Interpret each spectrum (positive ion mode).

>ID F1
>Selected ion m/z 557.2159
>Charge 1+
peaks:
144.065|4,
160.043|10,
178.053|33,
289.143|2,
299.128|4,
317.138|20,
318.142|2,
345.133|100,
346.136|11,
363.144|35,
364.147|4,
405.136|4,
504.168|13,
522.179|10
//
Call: Best ion formula, uncertain: C25H37N2O10S+. RT = 284 s.
Peak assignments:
  144.065 C6H10NO3+
  160.043 C6H10NO2S+
  178.053 C6H12NO3S+
  504.168 C25H30NO8S+
  522.179 C25H32NO9S+

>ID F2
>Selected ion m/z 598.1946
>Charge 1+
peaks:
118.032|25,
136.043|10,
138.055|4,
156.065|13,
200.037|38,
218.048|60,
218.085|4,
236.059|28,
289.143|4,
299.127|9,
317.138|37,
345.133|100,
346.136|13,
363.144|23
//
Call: Candidate ion formulas, none certain: C27H36NO12S+ 0.12. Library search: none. RT = 285 s

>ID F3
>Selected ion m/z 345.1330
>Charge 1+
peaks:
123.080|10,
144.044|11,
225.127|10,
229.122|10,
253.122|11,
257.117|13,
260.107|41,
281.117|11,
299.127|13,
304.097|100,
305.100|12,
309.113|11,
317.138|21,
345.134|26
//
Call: Best ion formula, uncertain: C19H21O6+. RT = 286 s

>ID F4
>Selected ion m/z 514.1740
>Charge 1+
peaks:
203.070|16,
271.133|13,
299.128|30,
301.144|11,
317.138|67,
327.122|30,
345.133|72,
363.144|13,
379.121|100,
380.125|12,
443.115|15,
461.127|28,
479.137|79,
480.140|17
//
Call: Likely metal adduct ion. RT = 287 s

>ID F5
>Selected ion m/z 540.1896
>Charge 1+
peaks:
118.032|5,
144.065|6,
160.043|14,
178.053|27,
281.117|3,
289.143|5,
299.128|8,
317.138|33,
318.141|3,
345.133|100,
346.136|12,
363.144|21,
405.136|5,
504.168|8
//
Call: Best ion formula, uncertain: C25H34NO10S+. RT = 287 s.
Peak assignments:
  118.032 C4H8NOS+
  144.065 C6H10NO3+
  160.043 C6H10NO2S+
  178.053 C6H12NO3S+
  289.143 C17H21O4+
  299.128 C18H19O4+
  405.136 C21H25O6S+
  504.168 C25H30NO8S+

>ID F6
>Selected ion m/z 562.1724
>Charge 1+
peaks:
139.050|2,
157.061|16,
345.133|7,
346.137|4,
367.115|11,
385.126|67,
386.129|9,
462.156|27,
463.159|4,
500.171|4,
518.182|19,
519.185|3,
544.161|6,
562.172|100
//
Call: Best ion formula, uncertain: C25H33NNaO10S+. This ion alone may not settle the call. RT = 288 s.
Peak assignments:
  367.115 C19H20NaO6+
  385.126 C19H22NaO7+
  500.171 C24H31NNaO7S+
  518.182 C24H33NNaO8S+
  544.161 C25H31NNaO9S+
  562.172 C25H33NNaO10S+ (precursor)

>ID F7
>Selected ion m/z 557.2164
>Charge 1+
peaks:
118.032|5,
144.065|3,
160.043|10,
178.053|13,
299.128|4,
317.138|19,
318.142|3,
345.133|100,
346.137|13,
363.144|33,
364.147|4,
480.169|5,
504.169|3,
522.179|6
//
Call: Best ion formula, uncertain: C25H37N2O10S+. RT = 289 s.
Peak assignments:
  118.032 C4H8NOS+
  160.043 C6H10NO2S+
  178.053 C6H12NO3S+
  480.169 C23H30NO8S+
  522.179 C25H32NO9S+

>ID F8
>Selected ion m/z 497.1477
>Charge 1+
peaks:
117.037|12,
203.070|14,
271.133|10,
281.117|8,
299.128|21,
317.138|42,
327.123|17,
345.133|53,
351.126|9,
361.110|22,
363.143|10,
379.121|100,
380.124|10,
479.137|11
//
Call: Likely formula C23H28O10S ([M+H]+, ion C23H29O10S+). RT = 295 s.
Peak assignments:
  117.037 C5H9OS+
  203.070 C12H11O3+
  271.133 C17H19O3+
  281.117 C18H17O3+
  299.128 C18H19O4+
  327.123 C19H19O5+
  351.126 C18H23O5S+
  361.110 C19H21O5S+
  379.121 C19H23O6S+
  479.137 C23H27O9S+

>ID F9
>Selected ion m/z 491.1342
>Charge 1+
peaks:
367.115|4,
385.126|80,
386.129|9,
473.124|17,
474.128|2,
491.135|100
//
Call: Mass differences fit H2O to 473.124. No formula scored well. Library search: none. RT = 297 s

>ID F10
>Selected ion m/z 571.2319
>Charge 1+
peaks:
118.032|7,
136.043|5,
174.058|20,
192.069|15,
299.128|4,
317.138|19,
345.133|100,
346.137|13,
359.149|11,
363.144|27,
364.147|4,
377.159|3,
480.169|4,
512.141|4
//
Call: Best ion formula, uncertain: C26H39N2O10S+. This ion alone may not settle the call. RT = 297 s.
Peak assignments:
  118.032 C4H8NOS+
  136.043 C4H10NO2S+
  174.058 C7H12NO2S+
  192.069 C7H14NO3S+

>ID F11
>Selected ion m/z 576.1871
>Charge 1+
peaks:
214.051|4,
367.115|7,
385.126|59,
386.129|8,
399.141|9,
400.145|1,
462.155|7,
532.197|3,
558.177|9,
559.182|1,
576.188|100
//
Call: Likely formula C26H35NO10S ([M+Na]+, ion C26H35NNaO10S+). This ion alone may not settle the call. RT = 300 s.
Peak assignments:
  367.115 C19H20NaO6+
  399.141 C20H24NaO7+
  532.197 C25H35NNaO8S+
  558.177 C26H33NNaO9S+
  576.188 C26H35NNaO10S+ (precursor)

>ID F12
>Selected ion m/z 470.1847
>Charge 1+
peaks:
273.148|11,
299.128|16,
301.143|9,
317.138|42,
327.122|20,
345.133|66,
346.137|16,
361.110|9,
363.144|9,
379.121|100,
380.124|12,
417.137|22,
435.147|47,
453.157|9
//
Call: Best ion formula, uncertain: C22H32NO8S+. This ion alone may not settle the call. RT = 301 s.
Peak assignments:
  273.148 C17H21O3+
  299.128 C18H19O4+
  301.143 C18H21O4+
  327.122 C19H19O5+
  361.110 C19H21O5S+
  379.121 C19H23O6S+
  417.137 C22H25O6S+
  435.147 C22H27O7S+
  453.157 C22H29O8S+

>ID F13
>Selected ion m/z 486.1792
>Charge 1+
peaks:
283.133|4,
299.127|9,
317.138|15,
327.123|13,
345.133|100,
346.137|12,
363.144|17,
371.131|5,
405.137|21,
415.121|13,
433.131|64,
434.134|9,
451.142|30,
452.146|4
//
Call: Mass differences fit H2O + NH3 to 451.142. Candidate ion formulas, none certain: C22H32NO9S+ 0.38. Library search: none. RT = 302 s

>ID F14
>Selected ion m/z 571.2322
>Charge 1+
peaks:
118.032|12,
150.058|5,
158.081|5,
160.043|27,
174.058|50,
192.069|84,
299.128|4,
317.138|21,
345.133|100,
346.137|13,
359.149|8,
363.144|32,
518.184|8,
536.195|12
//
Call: Best ion formula, uncertain: C26H39N2O10S+. This ion alone may not settle the call. RT = 303 s.
Peak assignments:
  118.032 C4H8NOS+
  150.058 C5H12NO2S+
  158.081 C7H12NO3+
  160.043 C6H10NO2S+
  174.058 C7H12NO2S+
  192.069 C7H14NO3S+
  518.184 C26H32NO8S+
  536.195 C26H34NO9S+

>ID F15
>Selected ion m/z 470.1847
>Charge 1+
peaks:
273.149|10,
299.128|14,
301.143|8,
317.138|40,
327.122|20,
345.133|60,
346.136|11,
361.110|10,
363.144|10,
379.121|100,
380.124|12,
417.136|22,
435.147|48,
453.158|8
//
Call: Best ion formula, uncertain: C22H32NO8S+. This ion alone may not settle the call. RT = 307 s.
Peak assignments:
  273.149 C17H21O3+
  299.128 C18H19O4+
  301.143 C18H21O4+
  327.122 C19H19O5+
  361.110 C19H21O5S+
  379.121 C19H23O6S+
  417.136 C22H25O6S+
  435.147 C22H27O7S+
  453.158 C22H29O8S+

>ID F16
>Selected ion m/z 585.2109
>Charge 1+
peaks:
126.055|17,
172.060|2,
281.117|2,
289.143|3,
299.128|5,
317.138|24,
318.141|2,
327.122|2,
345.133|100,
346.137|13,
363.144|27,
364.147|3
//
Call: Candidate ion formulas, none certain: C22H37N2O16+ 0.21. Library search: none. RT = 307 s

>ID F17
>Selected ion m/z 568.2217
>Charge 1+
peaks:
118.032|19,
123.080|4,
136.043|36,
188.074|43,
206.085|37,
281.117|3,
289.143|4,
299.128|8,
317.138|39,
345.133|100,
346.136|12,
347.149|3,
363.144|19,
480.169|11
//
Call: Candidate ion formulas, none certain: C27H38NO10S+ 0.22. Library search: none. RT = 313 s

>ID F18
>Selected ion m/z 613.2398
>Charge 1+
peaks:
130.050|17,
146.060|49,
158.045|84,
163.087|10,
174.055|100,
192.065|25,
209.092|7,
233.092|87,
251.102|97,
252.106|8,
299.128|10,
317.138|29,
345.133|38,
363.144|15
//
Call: Small ions: 130.050 C5H8NO3+. Candidate ion formulas, none certain: C31H37N2O11+ 0.09. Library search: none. RT = 320 s

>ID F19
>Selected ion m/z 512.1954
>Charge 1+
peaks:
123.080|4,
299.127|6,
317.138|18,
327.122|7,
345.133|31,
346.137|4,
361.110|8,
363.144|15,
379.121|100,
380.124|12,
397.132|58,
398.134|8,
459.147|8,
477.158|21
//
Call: Likely metal adduct ion. RT = 326 s

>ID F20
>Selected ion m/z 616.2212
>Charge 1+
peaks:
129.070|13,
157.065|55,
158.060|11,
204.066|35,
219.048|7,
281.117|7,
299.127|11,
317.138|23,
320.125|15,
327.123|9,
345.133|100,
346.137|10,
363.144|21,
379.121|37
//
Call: Candidate ion formulas, none certain: C31H38NO10S+ 0.57. Top candidate: [M+H]+ of C31H37NO10S. Assuming C31H38NO10S+: main product ions: 379.121 C19H23O6S+, 327.123 C19H19O5+, 299.127 C18H19O4+, 281.117 C18H17O3+, 219.048 C12H11O2S+, 204.066 C11H10NO3+, 158.060 C10H8NO+, 157.065 C11H9O+, 129.070 C10H9+. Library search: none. RT = 339 s

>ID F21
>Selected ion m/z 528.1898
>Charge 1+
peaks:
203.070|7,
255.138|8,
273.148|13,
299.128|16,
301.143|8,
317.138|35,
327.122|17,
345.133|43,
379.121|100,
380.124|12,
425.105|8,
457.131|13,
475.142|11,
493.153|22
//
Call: Mass differences fit H2O + NH3 to 493.153. Candidate ion formulas, none certain: C24H34NO10S+ 0.60. Assuming C24H34NO10S+: main product ions: 493.153 C24H29O9S+, 475.142 C24H27O8S+, 457.131 C24H25O7S+, 425.105 C23H21O6S+, 379.121 C19H23O6S+, 327.122 C19H19O5+, 301.143 C18H21O4+, 299.128 C18H19O4+, 273.148 C17H21O3+, 255.138 C17H19O2+, 203.070 C12H11O3+. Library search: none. RT = 341 s

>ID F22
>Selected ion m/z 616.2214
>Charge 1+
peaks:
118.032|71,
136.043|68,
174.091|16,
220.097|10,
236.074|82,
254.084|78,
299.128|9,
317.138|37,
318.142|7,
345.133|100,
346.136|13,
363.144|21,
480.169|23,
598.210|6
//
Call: Candidate ion formulas, none certain: C31H38NO10S+ 0.18. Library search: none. RT = 347 s

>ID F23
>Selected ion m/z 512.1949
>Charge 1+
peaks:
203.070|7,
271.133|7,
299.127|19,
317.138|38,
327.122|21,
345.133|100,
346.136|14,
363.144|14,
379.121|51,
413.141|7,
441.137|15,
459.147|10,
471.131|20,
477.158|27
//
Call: Likely metal adduct ion. RT = 347 s

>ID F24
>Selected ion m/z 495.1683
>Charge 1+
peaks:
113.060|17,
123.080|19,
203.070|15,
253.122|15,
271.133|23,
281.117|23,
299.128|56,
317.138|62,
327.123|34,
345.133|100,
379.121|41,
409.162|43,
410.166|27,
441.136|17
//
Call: Likely metal adduct ion. RT = 353 s

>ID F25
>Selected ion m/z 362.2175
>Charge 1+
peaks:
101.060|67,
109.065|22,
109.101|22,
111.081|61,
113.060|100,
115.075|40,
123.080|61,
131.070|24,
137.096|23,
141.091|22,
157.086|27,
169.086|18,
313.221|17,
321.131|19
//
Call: Likely formula C17H28O7 ([M+NH4]+, ion C17H32NO7+). RT = 371 s.
Peak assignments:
  101.060 C5H9O2+
  109.065 C7H9O+
  109.101 C8H13+
  111.081 C7H11O+
  113.060 C6H9O2+
  115.075 C6H11O2+
  123.080 C8H11O+
  131.070 C6H11O3+
  137.096 C9H13O+
  141.091 C8H13O2+
  157.086 C8H13O3+
  169.086 C9H13O3+

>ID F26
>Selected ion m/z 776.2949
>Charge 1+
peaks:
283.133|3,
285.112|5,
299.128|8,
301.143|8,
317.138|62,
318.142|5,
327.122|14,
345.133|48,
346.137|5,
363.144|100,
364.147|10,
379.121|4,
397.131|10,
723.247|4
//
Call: Likely formula C38H46O14S ([M+NH4]+, ion C38H50NO14S+). RT = 380 s.
Peak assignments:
  285.112 C17H17O4+
  299.128 C18H19O4+
  301.143 C18H21O4+
  327.122 C19H19O5+
  379.121 C19H23O6S+
  397.131 C19H25O7S+
  723.247 C38H43O12S+

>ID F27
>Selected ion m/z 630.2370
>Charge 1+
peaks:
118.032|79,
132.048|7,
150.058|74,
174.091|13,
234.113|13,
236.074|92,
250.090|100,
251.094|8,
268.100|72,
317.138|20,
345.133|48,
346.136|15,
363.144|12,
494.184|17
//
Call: Candidate ion formulas, none certain: C32H40NO10S+ 0.56. Assuming C32H40NO10S+: assigned ions: 494.184 C24H32NO8S+, 268.100 C13H18NO3S+, 250.090 C13H16NO2S+, 236.074 C12H14NO2S+, 234.113 C13H16NO3+, 174.091 C11H12NO+, 150.058 C5H12NO2S+, 132.048 C5H10NOS+, 118.032 C4H8NOS+. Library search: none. RT = 383 s

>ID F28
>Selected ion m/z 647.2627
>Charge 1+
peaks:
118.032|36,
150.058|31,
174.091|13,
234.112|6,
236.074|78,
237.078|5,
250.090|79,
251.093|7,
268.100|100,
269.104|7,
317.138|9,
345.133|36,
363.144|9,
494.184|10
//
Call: Candidate ion formulas, none certain: C32H43N2O10S+ 0.12. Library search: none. RT = 384 s

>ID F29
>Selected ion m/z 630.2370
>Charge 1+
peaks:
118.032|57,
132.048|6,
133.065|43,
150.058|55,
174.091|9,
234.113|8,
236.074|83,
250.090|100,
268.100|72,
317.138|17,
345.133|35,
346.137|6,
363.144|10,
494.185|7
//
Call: Candidate ion formulas, none certain: C32H40NO10S+ 0.56. Assuming C32H40NO10S+: fragments: 494.185 C24H32NO8S+, 268.100 C13H18NO3S+, 250.090 C13H16NO2S+, 236.074 C12H14NO2S+, 234.113 C13H16NO3+, 174.091 C11H12NO+, 150.058 C5H12NO2S+, 133.065 C9H9O+, 132.048 C5H10NOS+, 118.032 C4H8NOS+. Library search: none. RT = 388 s

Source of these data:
Species: Streptomyces sp.
Instrument: Q Exactive
Medium: ISP-2 agar
Extract: methanol
Time: 14 days
Material: culture extract
Method: C18 reversed phase, positive mode DDA, Q Exactive
Project: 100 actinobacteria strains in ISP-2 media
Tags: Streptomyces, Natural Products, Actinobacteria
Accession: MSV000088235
